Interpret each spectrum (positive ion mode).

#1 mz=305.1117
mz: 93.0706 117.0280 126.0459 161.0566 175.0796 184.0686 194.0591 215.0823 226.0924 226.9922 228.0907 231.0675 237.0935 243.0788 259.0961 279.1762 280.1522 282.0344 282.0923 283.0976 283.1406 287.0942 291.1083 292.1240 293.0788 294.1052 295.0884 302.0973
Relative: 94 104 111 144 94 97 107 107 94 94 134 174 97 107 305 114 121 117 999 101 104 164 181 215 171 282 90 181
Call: By mass alone: 93.0706 C7H9+. Formula: undetermined. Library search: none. Eluted at 4.8 min.

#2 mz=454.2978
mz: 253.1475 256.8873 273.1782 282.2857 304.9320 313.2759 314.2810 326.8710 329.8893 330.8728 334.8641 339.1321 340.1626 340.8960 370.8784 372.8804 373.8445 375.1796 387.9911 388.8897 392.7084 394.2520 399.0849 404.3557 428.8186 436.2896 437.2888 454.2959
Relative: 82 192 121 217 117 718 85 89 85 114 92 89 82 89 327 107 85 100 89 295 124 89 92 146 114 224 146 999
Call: Neutral losses: H2O to 436.2896, C2H8NO4P to 313.2759. Formula: undetermined. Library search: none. Eluted at 7.2 min.

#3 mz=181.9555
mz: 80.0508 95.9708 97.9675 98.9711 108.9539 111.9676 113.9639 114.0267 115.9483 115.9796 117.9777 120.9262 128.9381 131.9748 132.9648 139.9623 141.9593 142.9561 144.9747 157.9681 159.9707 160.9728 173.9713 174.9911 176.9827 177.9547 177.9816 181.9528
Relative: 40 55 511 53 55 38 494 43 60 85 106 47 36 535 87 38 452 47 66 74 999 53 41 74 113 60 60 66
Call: Likely inorganic or metal-containing ion. Eluted at 15.0 min.

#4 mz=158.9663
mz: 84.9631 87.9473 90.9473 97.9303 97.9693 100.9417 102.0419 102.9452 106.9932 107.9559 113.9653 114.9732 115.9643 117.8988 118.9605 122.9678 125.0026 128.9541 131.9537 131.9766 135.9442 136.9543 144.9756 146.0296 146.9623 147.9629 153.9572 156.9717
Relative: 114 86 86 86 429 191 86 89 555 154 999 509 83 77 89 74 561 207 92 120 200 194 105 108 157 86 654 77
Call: Likely inorganic or metal-containing ion. This scan alone may not settle the call. Eluted at 15.0 min.

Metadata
Source: Citrus sinensis
MS platform: maXis 4G
Preparation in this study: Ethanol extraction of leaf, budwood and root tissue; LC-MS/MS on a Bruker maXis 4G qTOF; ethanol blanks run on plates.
Strain: Hamlin scion
Disease rating: 3
Material: Leaf
Setting: orchard grove
Extract: ethanol
Genotype: rootstock Swingle
Study: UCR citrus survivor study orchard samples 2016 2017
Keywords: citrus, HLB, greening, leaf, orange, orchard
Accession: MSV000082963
